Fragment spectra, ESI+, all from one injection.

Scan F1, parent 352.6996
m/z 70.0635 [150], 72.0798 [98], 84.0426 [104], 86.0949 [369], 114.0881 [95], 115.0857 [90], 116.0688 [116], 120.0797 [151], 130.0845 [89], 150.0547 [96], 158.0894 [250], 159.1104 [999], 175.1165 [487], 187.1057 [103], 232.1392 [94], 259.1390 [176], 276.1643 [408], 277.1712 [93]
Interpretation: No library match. No formula scored well. Small ions: 116.0688 C5H10NO2+, 115.0857 C5H11N2O+, 86.0949 C5H12N+, 72.0798 C4H10N+, 70.0635 C4H8N+. Possible markers: 86.0949 (leucine or isoleucine immonium). Elutes at 103 s.

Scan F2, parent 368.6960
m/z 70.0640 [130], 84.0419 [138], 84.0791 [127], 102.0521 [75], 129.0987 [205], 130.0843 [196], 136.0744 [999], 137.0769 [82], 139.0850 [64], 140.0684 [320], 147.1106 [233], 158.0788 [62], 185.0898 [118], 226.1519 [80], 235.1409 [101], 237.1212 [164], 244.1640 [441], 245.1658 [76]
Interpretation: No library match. No formula scored well. Small ions: 84.0791 C5H10N+, 70.0640 C4H8N+. Elutes at 104 s.

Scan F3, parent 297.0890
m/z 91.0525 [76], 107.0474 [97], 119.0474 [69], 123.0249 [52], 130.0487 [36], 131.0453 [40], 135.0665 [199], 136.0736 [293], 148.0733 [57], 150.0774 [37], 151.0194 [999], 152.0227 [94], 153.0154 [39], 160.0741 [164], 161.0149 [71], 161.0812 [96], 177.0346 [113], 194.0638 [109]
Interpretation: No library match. Formula candidates: C13H17N2O4S+ 0.64. Top candidate: [M+H]+ of C13H16N2O4S. If C13H17N2O4S+: assigned ions: 194.0638 C10H12NOS+, 177.0346 C10H9OS+, 161.0812 C7H13O4+, 161.0149 C8H5N2S+, 160.0741 C10H10NO+, 151.0194 C8H7OS+, 148.0733 C9H10NO+, 123.0249 C7H7S+, 119.0474 C8H7O+, 107.0474 C7H7O+, 91.0525 C7H7+. Elutes at 119 s.

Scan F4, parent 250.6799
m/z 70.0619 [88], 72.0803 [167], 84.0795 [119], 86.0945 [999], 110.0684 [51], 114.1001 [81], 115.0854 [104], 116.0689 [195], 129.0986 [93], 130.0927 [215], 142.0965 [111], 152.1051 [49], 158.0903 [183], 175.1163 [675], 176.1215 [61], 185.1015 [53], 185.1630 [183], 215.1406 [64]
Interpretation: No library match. No formula scored well. Elutes at 119 s.

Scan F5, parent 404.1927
m/z 86.0941 [150] "C5H12N+", 129.1002 [145], 130.0628 [94] "C9H8N+", 130.0858 [69] "C6H12NO2+", 132.0772 [92], 136.0750 [71], 159.0896 [999] "C10H11N2+", 160.0951 [107], 170.0583 [560] "C11H8NO+", 171.0614 [94], 187.0854 [139] "C11H11N2O+", 187.1388 [61], 198.0855 [59] "C8H12N3O3+", 200.0992 [109], 201.0885 [102] "C13H13O2+", 204.1138 [105], 226.1123 [63] "C5H16N5O5+ (C14H10 lost)", 370.1289 [65]
Interpretation: Tentatively CC(NC(=O)C(CCC(N)=O)NC(=O)C(N)Cc1c[nH]c2ccccc12)C(=O)O or a related isomer (C19H25N5O5, [M+H]+). Class: Polypeptides. Estimated probability 0.66. Elutes at 125 s.
Ranked candidates for C19H25N5O5 [M+H]+: CC(NC(=O)C(CCC(N)=O)NC(=O)C(N)Cc1c[nH]c2ccccc12)C(=O)O (0.66); none of these (0.34)

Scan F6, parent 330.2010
m/z 70.0636 [320] "C4H8N+", 72.0791 [255] "C4H10N+", 84.0783 [209] "C5H10N+", 86.0942 [174] "C5H12N+", 129.1011 [231], 130.0627 [129] "C9H8N+", 130.0841 [139] "C6H12NO2+", 132.0789 [306] "C9H10N+ (C6H18N2O5 lost)", 132.0974 [141], 136.0738 [174], 155.0797 [117] "C7H11N2O2+ (C8H17NO3 lost)", 158.0902 [112] "C6H12N3O2+ (C9H16O3 lost)", 159.0899 [556] "C10H11N2+ (C5H17NO5 lost)", 160.0915 [111], 170.0597 [146] "C11H8NO+ (C4H20N2O4 lost)", 171.1103 [236] "C8H15N2O2+ (C7H13NO3 lost)", 173.1259 [264] "C8H17N2O2+ (C7H11NO3 lost)", 229.1524 [999] "C11H21N2O3+ (C4H7NO2 lost)"
Interpretation: Ion formula probably C15H28N3O5+. Estimated probability 0.59. Elutes at 126 s.
Ranked candidates for C15H27N3O5 [M+H]+: Thr-Pro-Ile, CCC(C)C(NC(=O)C1CCCN1C(=O)C(N)C(C)O)C(=O)O (0.40); none of these (0.60)

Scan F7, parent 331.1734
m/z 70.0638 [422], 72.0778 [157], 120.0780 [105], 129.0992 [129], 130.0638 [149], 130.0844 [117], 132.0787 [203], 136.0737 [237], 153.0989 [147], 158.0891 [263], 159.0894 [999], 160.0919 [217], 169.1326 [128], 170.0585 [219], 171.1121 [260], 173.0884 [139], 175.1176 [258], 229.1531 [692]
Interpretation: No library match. No formula scored well. Small ions: 70.0638 C4H8N+. Possible markers: 70.0638 (proline immonium). Elutes at 127 s.

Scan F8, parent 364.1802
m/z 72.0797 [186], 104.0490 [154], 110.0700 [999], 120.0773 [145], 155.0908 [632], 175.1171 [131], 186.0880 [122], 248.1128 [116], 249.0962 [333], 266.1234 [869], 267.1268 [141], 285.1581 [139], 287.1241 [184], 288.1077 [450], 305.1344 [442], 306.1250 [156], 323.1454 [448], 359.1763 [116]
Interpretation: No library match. No formula scored well. Small ions: 104.0490 C7H6N+, 72.0797 C4H10N+. Elutes at 130 s.

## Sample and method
Sample origin: Mus musculus
Acquired on: maXis
Sample: treatment: Salmonella infection; time: day 15; sex: female; health: unhealthy (Salmonella infected); material: feces; method: C18 reverse phase, positive ESI, Bruker maXis Impact; extract: 50% methanol
Data set: SEED - Mouse Fecal Samples
MassIVE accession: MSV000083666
